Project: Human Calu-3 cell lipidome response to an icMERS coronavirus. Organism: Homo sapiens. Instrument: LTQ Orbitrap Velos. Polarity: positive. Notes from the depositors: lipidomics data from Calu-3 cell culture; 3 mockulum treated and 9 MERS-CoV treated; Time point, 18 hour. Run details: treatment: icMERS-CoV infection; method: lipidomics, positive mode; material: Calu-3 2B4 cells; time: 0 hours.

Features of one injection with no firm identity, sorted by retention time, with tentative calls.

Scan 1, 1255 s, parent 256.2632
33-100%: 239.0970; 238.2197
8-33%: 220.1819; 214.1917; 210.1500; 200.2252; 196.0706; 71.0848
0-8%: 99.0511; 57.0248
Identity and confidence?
Best ion formula, uncertain: C16H34NO+. This scan alone may not settle the call. Much of the strong signal is not assigned to this ion.

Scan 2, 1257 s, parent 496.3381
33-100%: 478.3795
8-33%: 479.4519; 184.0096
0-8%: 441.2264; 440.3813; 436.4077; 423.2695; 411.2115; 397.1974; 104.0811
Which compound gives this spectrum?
Composition C24H51NO7P+; not identified further. This scan alone may not settle the call. Much of the strong signal is not assigned to this ion.

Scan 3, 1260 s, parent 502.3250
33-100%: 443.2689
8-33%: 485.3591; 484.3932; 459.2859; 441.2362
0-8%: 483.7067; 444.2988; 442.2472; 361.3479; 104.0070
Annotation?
Composition C24H50NNaO6P+; not identified further. This scan alone may not settle the call. Much of the strong signal is not assigned to this ion.

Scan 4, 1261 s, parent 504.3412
33-100%: 445.2687 [C21H43NaO6P+]
8-33%: 504.3431 [C24H52NNaO6P+ precursor]; 104.1068 [C5H14NO+]
0-8%: 444.2568; 146.9818
Best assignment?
Tentatively the lipid LPC O-16:0 (C24H52NO6P, [M+Na]+). (p = 0.63)

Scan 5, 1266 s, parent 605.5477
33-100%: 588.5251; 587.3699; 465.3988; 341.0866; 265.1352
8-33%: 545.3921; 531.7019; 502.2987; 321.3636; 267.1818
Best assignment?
Composition C39H73O4+; not identified further. This scan alone may not settle the call.

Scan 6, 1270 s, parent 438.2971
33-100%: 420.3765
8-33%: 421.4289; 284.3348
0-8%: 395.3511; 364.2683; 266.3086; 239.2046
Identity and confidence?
Composition C21H45NO6P+; not identified further. This scan alone may not settle the call. Much of the strong signal is not assigned to this ion.

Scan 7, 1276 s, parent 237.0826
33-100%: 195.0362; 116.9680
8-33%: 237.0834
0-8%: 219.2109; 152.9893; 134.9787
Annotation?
Probably not a sample metabolite as such: calcium adduct ion, CaC8H21O3S+. (p = 0.93)

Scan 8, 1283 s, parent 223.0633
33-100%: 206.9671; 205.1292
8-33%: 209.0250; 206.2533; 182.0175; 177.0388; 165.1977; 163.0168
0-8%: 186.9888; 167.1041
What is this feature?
Reads as siloxane background ion. This scan alone may not settle the call. (p = 0.93)

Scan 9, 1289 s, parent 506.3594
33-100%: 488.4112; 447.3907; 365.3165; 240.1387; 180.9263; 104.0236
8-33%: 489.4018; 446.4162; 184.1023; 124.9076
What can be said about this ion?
Best ion formula, uncertain: C26H53NO6P+.

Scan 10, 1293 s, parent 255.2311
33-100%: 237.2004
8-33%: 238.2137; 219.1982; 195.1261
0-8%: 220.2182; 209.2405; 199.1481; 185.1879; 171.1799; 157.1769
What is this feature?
Composition C16H31O2+; not identified further. This scan alone may not settle the call. Much of the strong signal is not assigned to this ion.

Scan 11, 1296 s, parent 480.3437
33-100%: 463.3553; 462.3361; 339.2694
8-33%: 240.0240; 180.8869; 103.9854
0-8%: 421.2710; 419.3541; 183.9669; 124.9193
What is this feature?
Composition C24H51NO6P+; not identified further. This scan alone may not settle the call.

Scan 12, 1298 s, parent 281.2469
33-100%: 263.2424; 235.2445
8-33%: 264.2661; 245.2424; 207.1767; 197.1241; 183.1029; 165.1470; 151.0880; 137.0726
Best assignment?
Best ion formula, uncertain: C18H33O2+. Much of the strong signal is not assigned to this ion.

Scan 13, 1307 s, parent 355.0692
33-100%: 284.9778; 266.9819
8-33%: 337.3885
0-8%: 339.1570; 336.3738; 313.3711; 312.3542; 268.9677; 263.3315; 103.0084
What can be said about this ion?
Reads as siloxane background ion. This scan alone may not settle the call. (p = 0.93)

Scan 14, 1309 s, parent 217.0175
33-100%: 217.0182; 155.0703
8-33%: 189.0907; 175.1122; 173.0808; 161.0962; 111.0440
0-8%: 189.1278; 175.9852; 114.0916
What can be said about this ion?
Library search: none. No formula scored well. Fragments with one fitting formula: 111.0440 C6H7O2+.

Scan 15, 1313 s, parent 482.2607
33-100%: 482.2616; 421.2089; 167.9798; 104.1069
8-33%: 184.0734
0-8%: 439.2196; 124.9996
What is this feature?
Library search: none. Formula candidates: C25H37N3NaO5+ (100% of fragment height). Fragments with one fitting formula: 104.1069 C5H14NO+. Possible markers: 104.1069 (choline).

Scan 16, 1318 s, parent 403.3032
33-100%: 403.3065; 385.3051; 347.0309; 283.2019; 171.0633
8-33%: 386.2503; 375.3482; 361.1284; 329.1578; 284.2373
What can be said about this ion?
Best ion formula, uncertain: C22H43O6+. This scan alone may not settle the call. Much of the strong signal is not assigned to this ion.

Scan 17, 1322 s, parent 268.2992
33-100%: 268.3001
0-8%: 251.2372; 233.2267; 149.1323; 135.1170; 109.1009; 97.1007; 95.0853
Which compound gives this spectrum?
Best ion formula, uncertain: C18H38N+.

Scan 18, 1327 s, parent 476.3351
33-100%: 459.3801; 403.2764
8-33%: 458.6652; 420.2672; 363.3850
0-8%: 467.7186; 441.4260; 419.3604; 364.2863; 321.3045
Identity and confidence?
Best ion formula, uncertain: C28H46NO5+. This scan alone may not settle the call. Much of the strong signal is not assigned to this ion.

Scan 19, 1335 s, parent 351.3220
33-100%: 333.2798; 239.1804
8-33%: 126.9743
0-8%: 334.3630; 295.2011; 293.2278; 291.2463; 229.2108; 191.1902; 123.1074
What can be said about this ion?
Best ion formula, uncertain: C19H39N6+. This scan alone may not settle the call. Much of the strong signal is not assigned to this ion.

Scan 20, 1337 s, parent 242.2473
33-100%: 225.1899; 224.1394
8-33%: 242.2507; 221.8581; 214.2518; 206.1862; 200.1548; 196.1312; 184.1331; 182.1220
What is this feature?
Best ion formula, uncertain: C15H32NO+. This scan alone may not settle the call. Much of the strong signal is not assigned to this ion.

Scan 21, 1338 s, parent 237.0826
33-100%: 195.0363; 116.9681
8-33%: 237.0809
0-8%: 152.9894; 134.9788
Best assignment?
Probably not a sample metabolite as such: calcium adduct ion, CaC8H21O3S+. (p = 0.93)

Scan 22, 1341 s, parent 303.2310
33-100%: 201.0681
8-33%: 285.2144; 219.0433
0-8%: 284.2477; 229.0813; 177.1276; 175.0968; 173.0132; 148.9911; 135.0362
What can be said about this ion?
Best ion formula, uncertain: C20H31O2+. This scan alone may not settle the call. Much of the strong signal is not assigned to this ion.

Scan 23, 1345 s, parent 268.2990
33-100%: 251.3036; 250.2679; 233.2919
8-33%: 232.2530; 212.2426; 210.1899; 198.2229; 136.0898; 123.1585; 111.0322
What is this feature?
Best ion formula, uncertain: C18H38N+. Much of the strong signal is not assigned to this ion.

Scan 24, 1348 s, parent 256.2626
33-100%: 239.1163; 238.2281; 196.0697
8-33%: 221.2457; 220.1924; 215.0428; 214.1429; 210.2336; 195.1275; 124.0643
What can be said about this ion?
Best ion formula, uncertain: C16H34NO+.

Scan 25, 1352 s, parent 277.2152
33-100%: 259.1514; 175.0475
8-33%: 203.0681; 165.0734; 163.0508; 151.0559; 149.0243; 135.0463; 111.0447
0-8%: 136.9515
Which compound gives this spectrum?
Composition C18H29O2+; not identified further. This scan alone may not settle the call. Much of the strong signal is not assigned to this ion.

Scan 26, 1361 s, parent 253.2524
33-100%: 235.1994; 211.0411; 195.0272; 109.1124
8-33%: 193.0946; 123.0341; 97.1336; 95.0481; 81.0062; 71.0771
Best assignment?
Best ion formula, uncertain: C17H33O+. This scan alone may not settle the call. Much of the strong signal is not assigned to this ion.

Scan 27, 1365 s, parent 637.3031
33-100%: 581.2433 [C29H43O8P2+]; 525.1804 [C25H35O8P2+]
8-33%: 637.3062 [C33H51O8P2+ precursor]; 393.0871 [C15H23O8P2+]
0-8%: 469.1179 [C21H27O8P2+]; 337.0243 [C11H15O8P2+]; 295.1096; 239.0472; 147.1171
What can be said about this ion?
Best ion formula, uncertain: C33H51O8P2+. This ion alone may not settle the call. (p = 0.71)

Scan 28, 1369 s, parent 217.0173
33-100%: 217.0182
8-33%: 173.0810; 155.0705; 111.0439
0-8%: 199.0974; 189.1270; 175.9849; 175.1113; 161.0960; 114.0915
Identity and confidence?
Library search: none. No formula scored well.

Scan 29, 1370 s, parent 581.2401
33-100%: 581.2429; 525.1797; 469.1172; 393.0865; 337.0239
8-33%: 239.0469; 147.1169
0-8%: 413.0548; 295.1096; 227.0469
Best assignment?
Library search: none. Formula candidates: C23H42NaO15+ (98% of fragment height). Mass differences fit C4H8 to 525.1797. Fragments with one fitting formula: 147.1169 C11H15+.

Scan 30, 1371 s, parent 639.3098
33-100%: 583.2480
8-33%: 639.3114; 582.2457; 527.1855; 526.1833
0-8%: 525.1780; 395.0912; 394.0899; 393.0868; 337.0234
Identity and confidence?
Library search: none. No formula scored well. Mass differences fit C4H8 to 583.2480.
